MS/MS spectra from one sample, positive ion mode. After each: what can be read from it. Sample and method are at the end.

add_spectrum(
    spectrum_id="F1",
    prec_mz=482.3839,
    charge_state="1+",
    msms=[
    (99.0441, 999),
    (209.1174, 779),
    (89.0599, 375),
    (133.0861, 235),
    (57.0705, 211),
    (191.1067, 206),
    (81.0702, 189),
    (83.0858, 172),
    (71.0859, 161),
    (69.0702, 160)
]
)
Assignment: Low-mass fragments fit 89.0599 C4H9O2+, 83.0858 C6H11+, 81.0702 C6H9+, 71.0859 C5H11+, 69.0702 C5H9+, 57.0705 C4H9+. Possible markers: 89.0599 (polyethylene glycol unit). No confident formula. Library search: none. Eluted at 5.7 min.

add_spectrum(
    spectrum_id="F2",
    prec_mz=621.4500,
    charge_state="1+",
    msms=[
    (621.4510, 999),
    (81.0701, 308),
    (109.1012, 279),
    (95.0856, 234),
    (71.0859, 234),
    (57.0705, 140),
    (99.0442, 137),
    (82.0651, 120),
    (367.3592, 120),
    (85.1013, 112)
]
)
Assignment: C38H62NaO5+; most likely C38H62O5 as [M+Na]+. No structure assigned. Another ion of the same compound would help confirm this. Eluted at 6.2 min.
Fragment ions: 57.0705 C4H9+ | 71.0859 C5H11+ | 81.0701 C6H9+ | 85.1013 C6H13+ | 95.0856 C7H11+ | 99.0442 C5H7O2+ | 109.1012 C8H13+ | 367.3592 C24H47O2+ | 621.4510 precursor

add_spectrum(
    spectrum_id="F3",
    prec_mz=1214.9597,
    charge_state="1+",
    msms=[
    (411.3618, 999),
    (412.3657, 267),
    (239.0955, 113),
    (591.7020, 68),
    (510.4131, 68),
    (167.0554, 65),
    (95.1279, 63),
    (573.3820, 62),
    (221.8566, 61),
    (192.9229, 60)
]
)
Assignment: Best ion formula, uncertain: C76H128NO10+. Another ion of the same compound would help confirm this. Eluted at 6.3 min.
Fragment ions: 167.0554 C5H11O6+ | 239.0955 C15H13NO2+• | 411.3618 C29H47O+

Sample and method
Organism: Homo sapiens
Acquired on: Q Exactive
Material: oral cavity swab
Time: day 1
Method: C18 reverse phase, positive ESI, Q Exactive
Extract: ethanol-water (9:1)
Accession: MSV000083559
